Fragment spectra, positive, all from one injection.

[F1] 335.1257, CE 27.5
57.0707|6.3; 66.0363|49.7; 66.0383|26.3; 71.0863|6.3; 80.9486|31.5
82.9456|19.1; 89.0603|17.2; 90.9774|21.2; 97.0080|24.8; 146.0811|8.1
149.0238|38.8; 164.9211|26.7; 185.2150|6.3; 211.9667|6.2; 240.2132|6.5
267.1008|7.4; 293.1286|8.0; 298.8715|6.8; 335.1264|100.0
The ion is C19H20NaO4+. This ion alone may not settle the call. Much of the strong signal is not assigned to this ion. tR 283 s.

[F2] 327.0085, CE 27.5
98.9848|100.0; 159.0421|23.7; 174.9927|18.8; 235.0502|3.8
Tentative composition C9H19Cl3O4P+. tR 285 s.

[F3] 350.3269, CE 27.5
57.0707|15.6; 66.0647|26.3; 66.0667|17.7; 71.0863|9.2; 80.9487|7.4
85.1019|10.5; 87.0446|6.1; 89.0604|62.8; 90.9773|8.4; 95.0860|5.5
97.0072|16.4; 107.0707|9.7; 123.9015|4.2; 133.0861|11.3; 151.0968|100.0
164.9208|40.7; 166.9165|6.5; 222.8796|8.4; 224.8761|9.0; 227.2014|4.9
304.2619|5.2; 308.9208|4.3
C19H44NO4+; most likely C19H40O4 as [M+NH4]+. No structure assigned. Class: Organooxygen compounds. tR 283 s.
Peaks: 151.0968 C6H15O4+; 107.0707 C4H11O3+; 95.0860 C7H11+; 87.0446 C4H7O2+; 85.1019 C6H13+; 71.0863 C5H11+; 57.0707 C4H9+
Chance of each structure for C19H40O4 [M+NH4]+: 2-[2-(2-tridecoxyethoxy)ethoxy]ethanol, CCCCCCCCCCCCCOCCOCCOCCO, p=0.50; 2-[2-(2-tridecan-2-yloxyethoxy)ethoxy]ethanol, CCCCCCCCCCCC(C)OCCOCCOCCO, p=0.07; 2-[2-[2-(11-methyldodecoxy)ethoxy]ethoxy]ethanol, CC(C)CCCCCCCCCCOCCOCCOCCO, p=0.03; other, p=0.40

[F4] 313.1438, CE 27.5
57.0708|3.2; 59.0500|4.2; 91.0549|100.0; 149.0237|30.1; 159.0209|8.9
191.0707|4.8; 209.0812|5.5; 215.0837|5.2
[M+H]+ of C19H20O4; probably Benzyl butyl phthalate, CCCCOC(=O)c1ccccc1C(=O)OCc1ccccc1 or a near isomer. Class: Benzene and substituted derivatives. tR 283 s.
Peaks: 209.0812 C11H13O4+; 191.0707 C11H11O3+; 149.0237 C8H5O3+; 91.0549 C7H7+; 59.0500 C3H7O+
Chance of each structure for C19H20O4 [M+H]+: Benzyl butyl phthalate, CCCCOC(=O)c1ccccc1C(=O)OCc1ccccc1, p=0.83; other, p=0.17

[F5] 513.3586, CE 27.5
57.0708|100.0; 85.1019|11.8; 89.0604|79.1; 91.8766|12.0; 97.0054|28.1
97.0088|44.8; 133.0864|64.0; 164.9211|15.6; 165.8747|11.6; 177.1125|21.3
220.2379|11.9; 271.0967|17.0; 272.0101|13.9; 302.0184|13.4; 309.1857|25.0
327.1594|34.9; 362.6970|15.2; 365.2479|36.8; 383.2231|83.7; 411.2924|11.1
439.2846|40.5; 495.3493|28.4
C32H49O5+; most likely C32H48O5 as [M+H]+. No structure assigned. tR 292 s.
Peaks: 495.3493 C32H47O4+; 439.2846 C28H39O4+; 383.2231 C24H31O4+; 365.2479 C25H33O2+; 327.1594 C20H23O4+; 309.1857 C21H25O2+; 271.0967 C16H15O4+; 85.1019 C6H13+; 57.0708 C4H9+

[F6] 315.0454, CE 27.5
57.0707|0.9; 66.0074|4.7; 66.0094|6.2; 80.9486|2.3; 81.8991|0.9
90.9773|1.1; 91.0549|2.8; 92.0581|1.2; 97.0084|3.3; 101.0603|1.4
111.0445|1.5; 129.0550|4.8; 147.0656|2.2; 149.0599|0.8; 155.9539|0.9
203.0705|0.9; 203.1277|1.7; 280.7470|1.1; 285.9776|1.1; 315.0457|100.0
Fragments with one fitting formula: 129.0550 C6H9O3+, 111.0445 C6H7O2+, 101.0603 C5H9O2+, 91.0549 C7H7+. tR 281 s.

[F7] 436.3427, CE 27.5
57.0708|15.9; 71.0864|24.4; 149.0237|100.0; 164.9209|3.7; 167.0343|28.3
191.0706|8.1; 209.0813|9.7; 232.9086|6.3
C26H46NO4+; most likely C26H42O4 as [M+NH4]+. No structure assigned. Class: Benzene and substituted derivatives. tR 290 s.
Peaks: 209.0813 C11H13O4+; 191.0706 C11H11O3+; 167.0343 C8H7O4+; 149.0237 C8H5O3+; 71.0864 C5H11+; 57.0708 C4H9+
Chance of each structure for C26H42O4 [M+NH4]+: Dinonyl phthalate, CCCCCCCCCOC(=O)c1ccccc1C(=O)OCCCCCCCCC, p=0.11; Octyl decyl phthalate, CCCCCCCCCCOC(=O)c1ccccc1C(=O)OCCCCCCCC, p=0.05; 1-O-heptyl 2-O-undecyl benzene-1,2-dicarboxylate, CCCCCCCCCCCOC(=O)c1ccccc1C(=O)OCCCCCCC, p=0.04; bis(2-ethylheptyl) benzene-1,2-dicarboxylate, CCCCCC(CC)COC(=O)c1ccccc1C(=O)OCC(CC)CCCCC, p=0.03; other, p=0.77

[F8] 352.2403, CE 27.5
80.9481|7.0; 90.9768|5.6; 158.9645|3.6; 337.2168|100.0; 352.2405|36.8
Ranked ion formulas (unconfirmed): C20H35NO2P+, score 0.11. tR 291 s.

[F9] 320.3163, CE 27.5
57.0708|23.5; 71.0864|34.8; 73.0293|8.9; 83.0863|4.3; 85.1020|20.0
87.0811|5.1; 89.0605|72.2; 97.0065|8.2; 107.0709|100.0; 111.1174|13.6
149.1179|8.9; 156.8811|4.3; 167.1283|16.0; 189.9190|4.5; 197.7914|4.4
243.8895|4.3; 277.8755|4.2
Tentatively 2-(2-tetradecoxyethoxy)ethanol, CCCCCCCCCCCCCCOCCOCCO or a related isomer (C18H38O3, [M+NH4]+). tR 291 s.
Peaks: 149.1179 C7H17O3+; 111.1174 C8H15+; 107.0709 C4H11O3+; 87.0811 C5H11O+; 85.1020 C6H13+; 83.0863 C6H11+; 73.0293 C3H5O2+; 71.0864 C5H11+; 57.0708 C4H9+
Chance of each structure for C18H38O3 [M+NH4]+: 2-(2-tetradecoxyethoxy)ethanol, CCCCCCCCCCCCCCOCCOCCO, p=0.55; other, p=0.45

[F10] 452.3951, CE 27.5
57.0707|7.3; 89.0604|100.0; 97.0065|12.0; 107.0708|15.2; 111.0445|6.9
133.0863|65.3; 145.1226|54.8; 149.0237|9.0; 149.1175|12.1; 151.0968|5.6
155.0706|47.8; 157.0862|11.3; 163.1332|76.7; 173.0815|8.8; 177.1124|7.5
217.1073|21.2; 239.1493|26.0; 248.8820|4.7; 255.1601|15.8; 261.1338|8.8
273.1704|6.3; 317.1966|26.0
C24H54NO6+; most likely C24H50O6 as [M+NH4]+. No structure assigned. The spectrum may be mixed. tR 289 s.
Peaks: 239.1493 C10H23O6+; 173.0815 C8H13O4+; 163.1332 C8H19O3+; 157.0862 C8H13O3+; 155.0706 C8H11O3+; 151.0968 C6H15O4+; 149.1175 C7H17O3+; 145.1226 C8H17O2+; 111.0445 C6H7O2+; 107.0708 C4H11O3+; 57.0707 C4H9+
Chance of each structure for C24H50O6 [M+NH4]+: CCCCCCCCCCCCCCOCCOCCOCCOCCOCCO, p=0.19; CCCCCCCCCCOCCOCCOCCOCCOCCOCCCC, p=0.09; other, p=0.72

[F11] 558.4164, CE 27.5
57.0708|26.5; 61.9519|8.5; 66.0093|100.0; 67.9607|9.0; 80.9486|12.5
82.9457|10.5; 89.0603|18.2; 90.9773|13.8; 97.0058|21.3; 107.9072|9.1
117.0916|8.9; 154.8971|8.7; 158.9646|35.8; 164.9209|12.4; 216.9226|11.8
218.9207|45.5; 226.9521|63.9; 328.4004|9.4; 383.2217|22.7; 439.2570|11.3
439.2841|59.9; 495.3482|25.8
Fragments with one fitting formula: 117.0916 C6H13O2+, 89.0603 C4H9O2+. tR 292 s.

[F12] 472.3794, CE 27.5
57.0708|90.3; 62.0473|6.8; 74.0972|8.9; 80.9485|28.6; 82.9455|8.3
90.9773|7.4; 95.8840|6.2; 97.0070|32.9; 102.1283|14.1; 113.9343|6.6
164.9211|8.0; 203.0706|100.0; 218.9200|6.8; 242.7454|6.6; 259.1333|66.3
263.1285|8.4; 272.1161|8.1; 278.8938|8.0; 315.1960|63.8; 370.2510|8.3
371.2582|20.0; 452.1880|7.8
Tentative composition C30H50NO3+. tR 293 s.
Peaks: 371.2582 C24H35O3+; 315.1960 C20H27O3+; 259.1333 C16H19O3+; 203.0706 C12H11O3+; 102.1283 C6H16N+; 74.0972 C4H12N+; 57.0708 C4H9+

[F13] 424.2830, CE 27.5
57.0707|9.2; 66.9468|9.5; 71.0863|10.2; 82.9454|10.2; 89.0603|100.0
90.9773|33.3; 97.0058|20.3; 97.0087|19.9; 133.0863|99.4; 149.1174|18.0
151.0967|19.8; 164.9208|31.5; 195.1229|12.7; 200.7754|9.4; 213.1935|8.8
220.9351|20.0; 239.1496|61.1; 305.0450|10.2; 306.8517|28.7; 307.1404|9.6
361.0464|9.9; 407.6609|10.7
Ranked ion formulas (unconfirmed): C20H43NO6P+, score 0.59. The first would be C20H42NO6P as [M+H]+. If C20H43NO6P+: assigned ions: 149.1174 C7H17O3+, 133.0863 C6H13O3+, 97.0058 CH6O3P+, 89.0603 C4H9O2+, 71.0863 C5H11+, 57.0707 C4H9+. tR 286 s.

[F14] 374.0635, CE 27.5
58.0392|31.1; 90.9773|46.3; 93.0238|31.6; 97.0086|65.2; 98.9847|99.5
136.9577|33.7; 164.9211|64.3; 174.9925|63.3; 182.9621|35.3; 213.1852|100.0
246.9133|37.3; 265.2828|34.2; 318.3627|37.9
Likely inorganic or metal-containing ion. This scan alone may not settle the call. The spectrum may be mixed. tR 294 s.

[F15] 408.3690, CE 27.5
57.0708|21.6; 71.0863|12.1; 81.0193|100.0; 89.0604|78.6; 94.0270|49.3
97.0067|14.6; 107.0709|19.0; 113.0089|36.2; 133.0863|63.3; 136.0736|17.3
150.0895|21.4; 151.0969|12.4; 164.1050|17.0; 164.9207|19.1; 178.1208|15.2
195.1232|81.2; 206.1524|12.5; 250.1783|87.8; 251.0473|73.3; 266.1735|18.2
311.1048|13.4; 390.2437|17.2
C22H50NO5+; most likely C22H46O5 as [M+NH4]+. No structure assigned. The spectrum may be mixed. tR 283 s.
Peaks: 195.1232 C8H19O5+; 151.0969 C6H15O4+; 107.0709 C4H11O3+; 81.0193 CH5O4+; 71.0863 C5H11+; 57.0708 C4H9+
Chance of each structure for C22H46O5 [M+NH4]+: 2-[2-[2-(2-tetradecoxyethoxy)ethoxy]ethoxy]ethanol, CCCCCCCCCCCCCCOCCOCCOCCOCCO, p=0.41; other, p=0.59

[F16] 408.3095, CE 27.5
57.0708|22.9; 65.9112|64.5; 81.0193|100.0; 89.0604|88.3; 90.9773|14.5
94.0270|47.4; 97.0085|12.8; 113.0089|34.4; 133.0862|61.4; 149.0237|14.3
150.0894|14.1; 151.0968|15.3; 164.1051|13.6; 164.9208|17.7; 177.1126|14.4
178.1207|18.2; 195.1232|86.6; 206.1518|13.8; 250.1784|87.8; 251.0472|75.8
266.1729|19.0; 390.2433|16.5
Tentative composition C22H43NNaO4+. tR 288 s.
Peaks: 266.1729 C13H25NNaO3+; 250.1784 C13H25NNaO2+; 206.1518 C11H21NNaO+; 178.1207 C9H17NNaO+; 164.1051 C8H15NNaO+; 151.0968 C6H15O4+; 150.0894 C7H13NNaO+; 94.0270 C3H5NNaO+; 81.0193 CH5O4+; 57.0708 C4H9+

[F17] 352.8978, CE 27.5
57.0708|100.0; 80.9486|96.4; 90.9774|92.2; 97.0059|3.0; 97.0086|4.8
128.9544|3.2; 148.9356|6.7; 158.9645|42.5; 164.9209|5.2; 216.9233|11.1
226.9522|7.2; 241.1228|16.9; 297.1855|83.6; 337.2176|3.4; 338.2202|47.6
Likely inorganic or metal-containing ion. This scan alone may not settle the call. The spectrum may be mixed. tR 288 s.

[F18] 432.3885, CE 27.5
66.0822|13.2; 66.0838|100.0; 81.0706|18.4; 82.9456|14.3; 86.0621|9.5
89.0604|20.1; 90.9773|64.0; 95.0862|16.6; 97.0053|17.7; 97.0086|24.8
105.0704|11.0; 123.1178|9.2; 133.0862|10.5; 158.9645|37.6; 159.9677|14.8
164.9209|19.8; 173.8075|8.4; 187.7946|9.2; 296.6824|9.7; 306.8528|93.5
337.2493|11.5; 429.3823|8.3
Fragments with one fitting formula: 133.0862 C6H13O3+, 105.0704 C8H9+, 95.0862 C7H11+, 89.0604 C4H9O2+. The spectrum may be mixed. tR 283 s.

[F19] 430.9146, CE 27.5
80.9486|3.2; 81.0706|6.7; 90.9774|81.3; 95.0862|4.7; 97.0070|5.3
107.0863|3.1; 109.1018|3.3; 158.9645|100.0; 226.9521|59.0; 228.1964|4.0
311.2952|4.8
Likely salt cluster ion: C6H6O12Na7+. The spectrum may be mixed. tR 281 s.

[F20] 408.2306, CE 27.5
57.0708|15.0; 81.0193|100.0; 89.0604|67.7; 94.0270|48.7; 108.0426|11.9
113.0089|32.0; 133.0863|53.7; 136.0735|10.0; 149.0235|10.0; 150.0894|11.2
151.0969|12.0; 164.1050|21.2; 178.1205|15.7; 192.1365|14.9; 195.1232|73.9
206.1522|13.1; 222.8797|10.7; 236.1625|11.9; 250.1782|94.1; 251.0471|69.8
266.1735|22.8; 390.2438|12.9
Fragments with one fitting formula: 151.0969 C6H15O4+, 133.0863 C6H13O3+, 89.0604 C4H9O2+. The spectrum may be mixed. tR 284 s.

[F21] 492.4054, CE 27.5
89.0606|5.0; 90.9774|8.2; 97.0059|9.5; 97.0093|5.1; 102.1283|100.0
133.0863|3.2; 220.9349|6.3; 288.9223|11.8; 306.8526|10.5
Tentative composition C30H54NO4+. tR 289 s.
Peaks: 102.1283 C6H16N+

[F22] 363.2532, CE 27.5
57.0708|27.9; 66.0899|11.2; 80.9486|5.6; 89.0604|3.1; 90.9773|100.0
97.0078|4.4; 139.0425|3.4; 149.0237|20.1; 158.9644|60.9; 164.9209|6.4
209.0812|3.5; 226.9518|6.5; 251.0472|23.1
Tentative composition C22H35O4+. The call may need more than this one scan. Much of the strong signal is not assigned to this ion. The spectrum may be mixed. tR 284 s.

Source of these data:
Organism or sample type: Homo sapiens
MS platform: Thermo Q Exactive Orbitrap
Study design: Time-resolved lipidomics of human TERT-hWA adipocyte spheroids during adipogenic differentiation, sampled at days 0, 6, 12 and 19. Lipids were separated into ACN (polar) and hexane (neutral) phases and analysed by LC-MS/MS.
Material: Adipocyte spheroids
Method: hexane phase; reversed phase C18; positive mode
Time: day 0
Strain: TERT-hWA
Treatment: adipogenic differentiation cocktail
Extract: hexane phase
Data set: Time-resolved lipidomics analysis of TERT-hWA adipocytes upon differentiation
